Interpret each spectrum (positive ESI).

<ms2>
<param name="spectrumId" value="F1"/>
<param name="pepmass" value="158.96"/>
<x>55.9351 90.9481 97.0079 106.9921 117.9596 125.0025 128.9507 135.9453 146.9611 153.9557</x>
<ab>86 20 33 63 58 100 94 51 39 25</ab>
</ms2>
Reads as inorganic or metal-containing ion. Confidence 0.80. RT = 261 s

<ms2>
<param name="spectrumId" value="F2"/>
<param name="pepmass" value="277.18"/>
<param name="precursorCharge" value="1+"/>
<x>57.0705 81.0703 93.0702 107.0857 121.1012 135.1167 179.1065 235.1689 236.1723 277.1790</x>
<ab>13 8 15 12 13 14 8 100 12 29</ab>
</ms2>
Fragments with one fitting formula: 107.0857 C8H11+, 93.0702 C7H9+, 81.0703 C6H9+, 57.0705 C4H9+. No confident formula. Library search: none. RT = 262 s

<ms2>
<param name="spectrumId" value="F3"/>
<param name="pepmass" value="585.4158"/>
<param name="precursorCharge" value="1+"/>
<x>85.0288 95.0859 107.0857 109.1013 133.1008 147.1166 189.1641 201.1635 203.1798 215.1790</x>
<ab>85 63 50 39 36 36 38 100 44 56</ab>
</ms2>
Fragments with one fitting formula: 109.1013 C8H13+, 107.0857 C8H11+, 95.0859 C7H11+, 85.0288 C4H5O2+. No confident formula. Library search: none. RT = 263 s

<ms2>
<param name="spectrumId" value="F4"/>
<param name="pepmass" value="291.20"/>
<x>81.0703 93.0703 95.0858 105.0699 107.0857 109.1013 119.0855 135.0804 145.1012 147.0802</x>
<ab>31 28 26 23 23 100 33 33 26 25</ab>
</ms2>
Fragments with one fitting formula: 81.0703 C6H9+. No confident formula. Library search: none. RT = 263 s

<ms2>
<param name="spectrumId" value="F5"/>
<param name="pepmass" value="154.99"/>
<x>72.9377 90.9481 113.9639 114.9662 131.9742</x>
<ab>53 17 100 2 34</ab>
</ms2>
Reads as inorganic or metal-containing ion. Confidence 0.80. RT = 264 s

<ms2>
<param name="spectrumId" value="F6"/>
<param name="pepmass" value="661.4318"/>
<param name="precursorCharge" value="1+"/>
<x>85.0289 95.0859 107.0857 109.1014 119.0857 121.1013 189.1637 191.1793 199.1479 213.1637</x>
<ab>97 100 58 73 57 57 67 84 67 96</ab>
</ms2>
Fragments with one fitting formula: 119.0857 C9H11+, 109.1014 C8H13+, 107.0857 C8H11+, 95.0859 C7H11+, 85.0289 C4H5O2+. No confident formula. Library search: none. RT = 264 s

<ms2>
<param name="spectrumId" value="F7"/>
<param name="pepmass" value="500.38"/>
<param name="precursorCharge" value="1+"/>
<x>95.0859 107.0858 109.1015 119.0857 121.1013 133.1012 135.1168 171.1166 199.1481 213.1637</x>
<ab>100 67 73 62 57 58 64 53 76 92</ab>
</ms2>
Best ion formula, uncertain: C32H51O4+. What was isolated is the M+1 isotope of that ion. Confidence 0.71. RT = 264 s

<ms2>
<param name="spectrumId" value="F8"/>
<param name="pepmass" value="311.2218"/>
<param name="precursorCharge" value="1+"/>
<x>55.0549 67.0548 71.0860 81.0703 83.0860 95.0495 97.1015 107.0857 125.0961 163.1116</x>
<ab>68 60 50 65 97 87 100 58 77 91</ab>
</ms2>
Fragments with one fitting formula: 163.1116 C11H15O+, 125.0961 C8H13O+, 107.0857 C8H11+, 97.1015 C7H13+, 95.0495 C6H7O+, 83.0860 C6H11+, 81.0703 C6H9+, 71.0860 C5H11+, 67.0548 C5H7+. No confident formula. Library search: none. RT = 265 s

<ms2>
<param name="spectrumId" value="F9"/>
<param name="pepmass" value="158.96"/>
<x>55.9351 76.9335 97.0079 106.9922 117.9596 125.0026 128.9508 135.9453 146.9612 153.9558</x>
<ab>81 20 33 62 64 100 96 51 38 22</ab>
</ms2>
Reads as inorganic or metal-containing ion. Confidence 0.80. RT = 265 s

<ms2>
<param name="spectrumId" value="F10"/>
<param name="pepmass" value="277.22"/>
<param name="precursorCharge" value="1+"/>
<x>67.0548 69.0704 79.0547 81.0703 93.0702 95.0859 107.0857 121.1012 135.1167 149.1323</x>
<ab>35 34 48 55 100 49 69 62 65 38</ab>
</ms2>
Fragments with one fitting formula: 69.0704 C5H9+, 67.0548 C5H7+. No confident formula. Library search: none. RT = 266 s

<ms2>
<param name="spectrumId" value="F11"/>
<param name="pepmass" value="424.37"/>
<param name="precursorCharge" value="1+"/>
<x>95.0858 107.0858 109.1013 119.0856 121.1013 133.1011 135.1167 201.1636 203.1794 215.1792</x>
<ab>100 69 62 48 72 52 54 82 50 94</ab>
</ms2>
Fragments with one fitting formula: 119.0856 C9H11+, 109.1013 C8H13+, 107.0858 C8H11+, 95.0858 C7H11+. No confident formula. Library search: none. RT = 266 s

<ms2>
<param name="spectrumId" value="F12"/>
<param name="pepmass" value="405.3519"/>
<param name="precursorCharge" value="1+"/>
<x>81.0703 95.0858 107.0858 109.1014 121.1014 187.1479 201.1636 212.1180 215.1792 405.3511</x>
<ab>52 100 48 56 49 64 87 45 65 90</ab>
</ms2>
Fragments with one fitting formula: 109.1014 C8H13+, 107.0858 C8H11+, 95.0858 C7H11+, 81.0703 C6H9+. No confident formula. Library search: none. RT = 266 s

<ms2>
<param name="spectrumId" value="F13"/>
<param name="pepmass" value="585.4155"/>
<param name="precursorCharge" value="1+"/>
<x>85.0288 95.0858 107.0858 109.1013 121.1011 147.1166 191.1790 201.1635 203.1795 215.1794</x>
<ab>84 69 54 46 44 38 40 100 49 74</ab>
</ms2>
Fragments with one fitting formula: 109.1013 C8H13+, 107.0858 C8H11+, 95.0858 C7H11+, 85.0288 C4H5O2+. No confident formula. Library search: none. RT = 267 s

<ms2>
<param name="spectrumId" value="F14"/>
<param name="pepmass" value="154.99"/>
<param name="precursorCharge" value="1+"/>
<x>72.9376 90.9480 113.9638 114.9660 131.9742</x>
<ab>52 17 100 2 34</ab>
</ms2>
Reads as inorganic or metal-containing ion. Confidence 0.80. RT = 267 s

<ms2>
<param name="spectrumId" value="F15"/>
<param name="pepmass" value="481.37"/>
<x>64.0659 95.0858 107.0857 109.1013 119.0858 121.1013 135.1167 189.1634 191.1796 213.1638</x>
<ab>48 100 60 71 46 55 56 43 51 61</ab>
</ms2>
Fragments with one fitting formula: 119.0858 C9H11+, 109.1013 C8H13+, 107.0857 C8H11+, 95.0858 C7H11+. No confident formula. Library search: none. RT = 268 s

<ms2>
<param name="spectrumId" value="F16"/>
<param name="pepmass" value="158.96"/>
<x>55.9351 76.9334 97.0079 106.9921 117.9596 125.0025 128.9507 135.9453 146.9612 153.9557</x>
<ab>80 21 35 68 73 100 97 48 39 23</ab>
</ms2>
Reads as calcium adduct ion (CaC4H2NO2Na+). Confidence 0.69. RT = 268 s

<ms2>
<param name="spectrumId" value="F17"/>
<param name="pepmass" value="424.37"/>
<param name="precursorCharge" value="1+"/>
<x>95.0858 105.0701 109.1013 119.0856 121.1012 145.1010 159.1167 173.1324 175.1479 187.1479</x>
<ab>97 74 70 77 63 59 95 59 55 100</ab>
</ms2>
Fragments with one fitting formula: 173.1324 C13H17+, 159.1167 C12H15+, 145.1010 C11H13+, 119.0856 C9H11+, 109.1013 C8H13+, 105.0701 C8H9+, 95.0858 C7H11+. No confident formula. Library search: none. RT = 269 s

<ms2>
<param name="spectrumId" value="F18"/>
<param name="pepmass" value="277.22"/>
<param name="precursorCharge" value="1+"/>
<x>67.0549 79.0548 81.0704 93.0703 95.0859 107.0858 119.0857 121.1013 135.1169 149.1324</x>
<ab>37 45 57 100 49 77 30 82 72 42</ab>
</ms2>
No confident formula. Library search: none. RT = 272 s

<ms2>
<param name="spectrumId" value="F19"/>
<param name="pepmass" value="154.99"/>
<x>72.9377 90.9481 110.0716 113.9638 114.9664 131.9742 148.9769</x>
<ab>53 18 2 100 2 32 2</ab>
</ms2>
Reads as inorganic or metal-containing ion. Confidence 0.80. RT = 272 s

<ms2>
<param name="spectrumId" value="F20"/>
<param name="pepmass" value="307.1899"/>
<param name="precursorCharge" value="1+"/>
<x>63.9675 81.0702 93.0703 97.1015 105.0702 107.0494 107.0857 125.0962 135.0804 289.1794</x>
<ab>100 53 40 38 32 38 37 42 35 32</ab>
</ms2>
Fragments with one fitting formula: 135.0804 C9H11O+, 125.0962 C8H13O+, 107.0857 C8H11+, 107.0494 C7H7O+, 105.0702 C8H9+, 97.1015 C7H13+, 93.0703 C7H9+, 81.0702 C6H9+. No confident formula. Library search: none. RT = 273 s

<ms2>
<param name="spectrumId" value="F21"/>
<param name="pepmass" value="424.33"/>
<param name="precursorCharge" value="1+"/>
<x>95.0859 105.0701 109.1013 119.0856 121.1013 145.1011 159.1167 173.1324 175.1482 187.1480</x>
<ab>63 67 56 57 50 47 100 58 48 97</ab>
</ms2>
Best ion formula, uncertain: C29H43O2+. What was isolated is the M+1 isotope of that ion. Confidence 0.67. RT = 274 s

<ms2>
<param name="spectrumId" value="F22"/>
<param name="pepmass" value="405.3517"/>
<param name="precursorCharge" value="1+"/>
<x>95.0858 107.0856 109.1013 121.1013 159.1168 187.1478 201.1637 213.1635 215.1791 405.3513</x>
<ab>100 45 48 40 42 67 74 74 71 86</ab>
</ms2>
Fragments with one fitting formula: 159.1168 C12H15+, 109.1013 C8H13+, 107.0856 C8H11+, 95.0858 C7H11+. No confident formula. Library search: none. RT = 275 s

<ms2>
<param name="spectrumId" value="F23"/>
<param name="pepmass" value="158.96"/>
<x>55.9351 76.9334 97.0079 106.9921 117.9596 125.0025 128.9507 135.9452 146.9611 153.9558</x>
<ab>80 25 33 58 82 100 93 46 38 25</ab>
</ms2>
Reads as calcium adduct ion (CaC4H2NO2Na+). Confidence 0.69. RT = 275 s

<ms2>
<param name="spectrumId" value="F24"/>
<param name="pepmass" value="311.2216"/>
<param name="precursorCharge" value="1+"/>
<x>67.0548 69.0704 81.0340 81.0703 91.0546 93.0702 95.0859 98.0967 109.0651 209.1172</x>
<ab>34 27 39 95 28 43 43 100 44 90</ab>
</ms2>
Fragments with one fitting formula: 109.0651 C7H9O+, 98.0967 C6H12N+, 95.0859 C7H11+, 93.0702 C7H9+, 91.0546 C7H7+, 81.0703 C6H9+, 81.0340 C5H5O+, 69.0704 C5H9+, 67.0548 C5H7+. Commonly read as 91.0546 (benzyl or tropylium), though other structures fit. No confident formula. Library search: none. RT = 275 s

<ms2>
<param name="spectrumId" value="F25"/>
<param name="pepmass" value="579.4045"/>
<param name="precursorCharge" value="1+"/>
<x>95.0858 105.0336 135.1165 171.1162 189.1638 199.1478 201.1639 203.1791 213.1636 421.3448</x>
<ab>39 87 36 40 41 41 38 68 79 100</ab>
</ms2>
Fragments with one fitting formula: 95.0858 C7H11+. No confident formula. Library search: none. RT = 275 s

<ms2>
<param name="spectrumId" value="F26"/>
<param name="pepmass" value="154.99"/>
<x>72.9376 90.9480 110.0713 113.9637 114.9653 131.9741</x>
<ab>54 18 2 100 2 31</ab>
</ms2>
Reads as inorganic or metal-containing ion. Confidence 0.80. RT = 276 s

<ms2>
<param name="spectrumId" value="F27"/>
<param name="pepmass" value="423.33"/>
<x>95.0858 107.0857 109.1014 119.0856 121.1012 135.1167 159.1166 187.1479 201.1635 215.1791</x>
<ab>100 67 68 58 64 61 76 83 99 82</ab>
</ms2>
Fragments with one fitting formula: 159.1166 C12H15+, 119.0856 C9H11+, 109.1014 C8H13+, 107.0857 C8H11+, 95.0858 C7H11+. No confident formula. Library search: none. RT = 277 s

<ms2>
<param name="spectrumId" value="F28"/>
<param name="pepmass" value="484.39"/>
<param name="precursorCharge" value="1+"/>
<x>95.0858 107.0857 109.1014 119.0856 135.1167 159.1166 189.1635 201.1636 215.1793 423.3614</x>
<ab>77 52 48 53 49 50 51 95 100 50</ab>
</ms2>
Fragments with one fitting formula: 159.1166 C12H15+, 119.0856 C9H11+, 109.1014 C8H13+, 107.0857 C8H11+, 95.0858 C7H11+. No confident formula. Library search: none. RT = 277 s

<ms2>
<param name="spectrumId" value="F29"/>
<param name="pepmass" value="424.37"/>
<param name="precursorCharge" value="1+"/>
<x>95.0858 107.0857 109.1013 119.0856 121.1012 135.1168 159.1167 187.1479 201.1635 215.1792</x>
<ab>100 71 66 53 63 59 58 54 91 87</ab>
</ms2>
Fragments with one fitting formula: 159.1167 C12H15+, 119.0856 C9H11+, 109.1013 C8H13+, 107.0857 C8H11+, 95.0858 C7H11+. No confident formula. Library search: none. RT = 278 s

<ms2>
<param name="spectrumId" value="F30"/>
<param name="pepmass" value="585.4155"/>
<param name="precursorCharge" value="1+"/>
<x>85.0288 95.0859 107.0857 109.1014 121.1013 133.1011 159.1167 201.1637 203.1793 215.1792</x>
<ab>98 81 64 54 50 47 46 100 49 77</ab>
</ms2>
Fragments with one fitting formula: 159.1167 C12H15+, 109.1014 C8H13+, 107.0857 C8H11+, 95.0859 C7H11+, 85.0288 C4H5O2+. No confident formula. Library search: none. RT = 278 s

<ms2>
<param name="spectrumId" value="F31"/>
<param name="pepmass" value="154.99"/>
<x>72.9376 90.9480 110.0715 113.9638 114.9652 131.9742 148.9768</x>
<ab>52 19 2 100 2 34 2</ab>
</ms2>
Reads as inorganic or metal-containing ion. Confidence 0.80. RT = 279 s

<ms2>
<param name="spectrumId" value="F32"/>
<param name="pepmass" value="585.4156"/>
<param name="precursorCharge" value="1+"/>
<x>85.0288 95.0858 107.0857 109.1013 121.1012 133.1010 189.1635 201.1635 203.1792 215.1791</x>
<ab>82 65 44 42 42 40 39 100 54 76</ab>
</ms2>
Fragments with one fitting formula: 109.1013 C8H13+, 107.0857 C8H11+, 95.0858 C7H11+, 85.0288 C4H5O2+. No confident formula. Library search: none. RT = 282 s

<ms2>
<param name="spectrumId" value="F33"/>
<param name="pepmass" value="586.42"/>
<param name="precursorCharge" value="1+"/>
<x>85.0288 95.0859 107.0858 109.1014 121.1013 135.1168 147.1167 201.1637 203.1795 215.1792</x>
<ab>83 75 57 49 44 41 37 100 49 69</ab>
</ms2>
Fragments with one fitting formula: 109.1014 C8H13+, 107.0858 C8H11+, 95.0859 C7H11+, 85.0288 C4H5O2+. No confident formula. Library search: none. RT = 282 s

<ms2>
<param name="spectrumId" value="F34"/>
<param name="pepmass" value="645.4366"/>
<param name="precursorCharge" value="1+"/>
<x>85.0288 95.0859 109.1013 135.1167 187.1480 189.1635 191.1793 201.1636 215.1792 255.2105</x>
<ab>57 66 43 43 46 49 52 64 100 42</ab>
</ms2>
Fragments with one fitting formula: 109.1013 C8H13+, 95.0859 C7H11+, 85.0288 C4H5O2+. No confident formula. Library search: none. RT = 282 s

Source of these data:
Species: Euphorbiaceae
Acquired on: Q-Exactive Plus
Preparation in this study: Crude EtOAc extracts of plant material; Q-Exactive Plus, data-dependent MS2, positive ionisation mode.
This injection: extract: ethyl acetate; material: plant crude extract; method: Q-Exactive Plus, ddMS2, positive mode; setting: New Caledonia
Study: New Caledonian Euphorbiaceae part1
